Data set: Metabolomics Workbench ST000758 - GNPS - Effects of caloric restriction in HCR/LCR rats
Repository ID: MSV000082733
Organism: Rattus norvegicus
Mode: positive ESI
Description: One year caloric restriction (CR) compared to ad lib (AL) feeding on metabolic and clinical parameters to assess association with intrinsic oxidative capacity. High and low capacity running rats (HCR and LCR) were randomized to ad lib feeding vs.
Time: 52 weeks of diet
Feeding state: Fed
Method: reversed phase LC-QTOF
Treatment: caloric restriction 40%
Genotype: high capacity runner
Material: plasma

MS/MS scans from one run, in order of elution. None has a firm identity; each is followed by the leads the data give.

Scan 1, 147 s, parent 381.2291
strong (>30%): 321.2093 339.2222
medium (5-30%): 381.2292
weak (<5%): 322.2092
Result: Losses from the precursor: C2H2O to 339.2222, C2H4O2 to 321.2093.

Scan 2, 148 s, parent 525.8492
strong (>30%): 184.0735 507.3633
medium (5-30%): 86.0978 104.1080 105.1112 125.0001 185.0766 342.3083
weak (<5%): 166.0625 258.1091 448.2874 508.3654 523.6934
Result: Fragments with one fitting formula: 104.1080 C5H14NO+, 86.0978 C5H12N+.

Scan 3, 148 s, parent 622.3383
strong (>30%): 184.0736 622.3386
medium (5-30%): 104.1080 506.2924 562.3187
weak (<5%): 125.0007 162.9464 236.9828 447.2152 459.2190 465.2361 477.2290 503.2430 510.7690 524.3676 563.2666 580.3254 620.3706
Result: Losses from the precursor: C2H4O2 to 562.3187. Fragments with one fitting formula: 104.1080 C5H14NO+.

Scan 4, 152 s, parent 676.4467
strong (>30%): 676.4517 [precursor]
medium (5-30%): 184.0730 [C5H15NO4P+] 616.1757
weak (<5%): 535.3442 557.1602 674.2814
Result: Tentatively the lipid PS O-29:2 (C35H66NO9P, [M+H]+). This scan alone may not settle the call. (p = 0.69)

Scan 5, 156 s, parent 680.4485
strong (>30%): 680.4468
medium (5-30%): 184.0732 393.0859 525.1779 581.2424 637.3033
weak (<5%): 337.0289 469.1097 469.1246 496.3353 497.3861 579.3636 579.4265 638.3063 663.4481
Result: Best ion formula, uncertain: C34H67NO10P+. This scan alone may not settle the call.

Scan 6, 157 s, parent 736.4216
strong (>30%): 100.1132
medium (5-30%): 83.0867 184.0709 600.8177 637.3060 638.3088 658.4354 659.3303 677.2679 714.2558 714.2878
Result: Fragments with one fitting formula: 100.1132 C6H14N+, 83.0867 C6H11+.

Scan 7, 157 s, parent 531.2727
strong (>30%): 119.0861 [C9H11+] 531.2764 [precursor]
medium (5-30%): 133.0648 [C9H9O+] 263.1274 [C15H19O4+] 307.1180 [C16H19O6+] 397.2011 [C24H29O5+] 411.1801 [C24H27O6+]
weak (<5%): 135.0798 235.1470 [C18H19+] 243.1032 279.1231
Result: Best ion formula, uncertain: C33H39O6+. This ion alone may not settle the call. (p = 0.86)

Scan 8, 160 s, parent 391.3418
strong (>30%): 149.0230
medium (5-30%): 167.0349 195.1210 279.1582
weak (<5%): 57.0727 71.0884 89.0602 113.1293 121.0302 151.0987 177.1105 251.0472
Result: Composition C22H47O5+; not identified further. This ion alone may not settle the call.

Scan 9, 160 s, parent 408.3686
strong (>30%): 195.1227 [C8H19O5+] 391.3410 [C22H47O5+ loss of NH3] 408.3677 [precursor]
medium (5-30%): 89.0607 133.0858 177.1118
weak (<5%): 149.0233 151.0950
Result: [M+NH4]+ of C22H46O5; a weak lead is 2-[2-[2-(2-tetradecoxyethoxy)ethoxy]ethoxy]ethanol, CCCCCCCCCCCCCCOCCOCCOCCOCCO or something close to it. Likely class: Organooxygen compounds. (p = 0.51).
Possible structures for C22H46O5 [M+NH4]+ (probability): 2-[2-[2-(2-tetradecoxyethoxy)ethoxy]ethoxy]ethanol, CCCCCCCCCCCCCCOCCOCCOCCOCCO, p=0.51; something else, p=0.49

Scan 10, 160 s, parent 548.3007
strong (>30%): 119.0860 [C9H11+] 531.2726 [C33H39O6+ loss of NH3]
medium (5-30%): 133.0645 [C9H9O+] 263.1269 [C15H19O4+] 397.2007 [C24H29O5+] 411.1788 [C24H27O6+]
weak (<5%): 235.1475 307.1174 [C16H19O6+] 548.3000 [precursor]
Result: Likely formula C33H38O6 ([M+NH4]+, ion C33H42NO6+). (p = 0.90)

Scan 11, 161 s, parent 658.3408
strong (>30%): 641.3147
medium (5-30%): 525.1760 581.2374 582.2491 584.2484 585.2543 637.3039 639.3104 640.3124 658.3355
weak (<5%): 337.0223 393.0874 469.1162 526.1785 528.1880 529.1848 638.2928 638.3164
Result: Losses from the precursor: NH3 to 641.3147.

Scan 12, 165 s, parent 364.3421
strong (>30%): 151.0968 [C6H15O4+] 347.3155 [C20H43O4+ loss of NH3]
medium (5-30%): 89.0612 133.0865 364.3415 [precursor]
Result: Likely 2-[2-(2-tetradecoxyethoxy)ethoxy]ethanol, CCCCCCCCCCCCCCOCCOCCOCCO or a close isomer (C20H42O4, [M+NH4]+). Likely class: Organooxygen compounds. (p = 0.72).
Possible structures for C20H42O4 [M+NH4]+ (probability): 2-[2-(2-tetradecoxyethoxy)ethoxy]ethanol, CCCCCCCCCCCCCCOCCOCCOCCO, p=0.72; something else, p=0.28

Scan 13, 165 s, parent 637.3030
strong (>30%): 581.2433 [C29H43O8P2+ loss of C4H8] 637.3057 [precursor]
medium (5-30%): 337.0237 393.0857 [C15H23O8P2+] 525.1809 [C25H35O8P2+]
weak (<5%): 469.1180 [C21H27O8P2+]
Result: Best ion formula, uncertain: C33H51O8P2+. This ion alone may not settle the call. (p = 0.76)

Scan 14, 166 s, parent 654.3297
strong (>30%): 581.2411 [C29H43O8P2+ loss of C4H11N] 637.3030 [C33H51O8P2+ loss of NH3]
medium (5-30%): 393.0864 [C15H23O8P2+] 525.1798 [C25H35O8P2+] 654.3303 [precursor]
weak (<5%): 337.0244 469.1173 635.2569
Result: Tentatively CC(C)(C)c1ccc(OP2(=O)OCC3(CO2)COP(=O)(Oc2ccc(C(C)(C)C)cc2C(C)(C)C)OC3)c(C(C)(C)C)c1 (C33H50O8P2, [M+NH4]+). (p = 0.63).
Possible structures for C33H50O8P2 [M+NH4]+ (probability): CC(C)(C)c1ccc(OP2(=O)OCC3(CO2)COP(=O)(Oc2ccc(C(C)(C)C)cc2C(C)(C)C)OC3)c(C(C)(C)C)c1, p=0.63; something else, p=0.37

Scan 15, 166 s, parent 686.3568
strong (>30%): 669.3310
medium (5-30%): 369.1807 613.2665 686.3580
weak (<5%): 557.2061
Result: Ranked ion formulas (unconfirmed): C30H56NO16+ (score 0.35, explains 100%); C43H48N3O5+ (score 0.24, explains 100%). Losses from the precursor: NH3 to 669.3310.

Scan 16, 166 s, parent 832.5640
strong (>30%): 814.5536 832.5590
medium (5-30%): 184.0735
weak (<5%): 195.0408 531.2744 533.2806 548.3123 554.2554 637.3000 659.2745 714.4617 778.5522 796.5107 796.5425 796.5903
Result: Losses from the precursor: H2O to 814.5536, 2 H2O to 796.5425.

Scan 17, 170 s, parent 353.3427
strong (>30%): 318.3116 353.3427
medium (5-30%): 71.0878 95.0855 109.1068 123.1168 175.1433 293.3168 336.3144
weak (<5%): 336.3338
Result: Fragments with one fitting formula: 123.1168 C9H15+, 95.0855 C7H11+.

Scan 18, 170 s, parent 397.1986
strong (>30%): 119.0856 [C9H11+] 397.2013 [precursor]
medium (5-30%): 133.0652 [C9H9O+] 149.0230 [C8H5O3+] 150.0273 256.9616 263.1282 [C15H19O4+] 337.2990 380.2245
weak (<5%): 83.0539 107.0860 115.0584 133.0965 135.0822 145.1009 171.1185 207.1000 216.9515 250.0908 262.1497 379.2941 380.2099
Result: Likely formula C24H28O5 ([M+H]+, ion C24H29O5+). This scan alone may not settle the call. (p = 0.72)

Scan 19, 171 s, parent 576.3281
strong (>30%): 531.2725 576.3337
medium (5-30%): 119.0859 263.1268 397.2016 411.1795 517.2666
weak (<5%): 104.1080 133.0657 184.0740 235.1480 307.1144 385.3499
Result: Losses from the precursor: C2H7N to 531.2725. Fragments with one fitting formula: 119.0859 C9H11+.

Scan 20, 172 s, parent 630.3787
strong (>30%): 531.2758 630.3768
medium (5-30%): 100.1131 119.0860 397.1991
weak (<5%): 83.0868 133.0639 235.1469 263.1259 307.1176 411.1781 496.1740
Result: Fragments with one fitting formula: 119.0860 C9H11+, 100.1131 C6H14N+.

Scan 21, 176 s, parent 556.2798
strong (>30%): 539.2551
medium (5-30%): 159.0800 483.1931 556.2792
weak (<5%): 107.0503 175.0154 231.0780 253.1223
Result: Ranked ion formulas (unconfirmed): C33H38N3O5+ (score 0.19, explains 100%); C30H42N3O5S+ (score 0.12, explains 100%); C24H43N3NaO10+ (score 0.09, explains 100%). Losses from the precursor: NH3 to 539.2551.

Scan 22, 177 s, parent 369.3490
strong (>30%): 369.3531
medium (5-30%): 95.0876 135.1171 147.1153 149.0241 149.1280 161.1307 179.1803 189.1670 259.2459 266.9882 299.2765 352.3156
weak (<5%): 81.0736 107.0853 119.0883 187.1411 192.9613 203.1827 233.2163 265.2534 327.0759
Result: Composition C27H45+; not identified further. This scan alone may not settle the call.
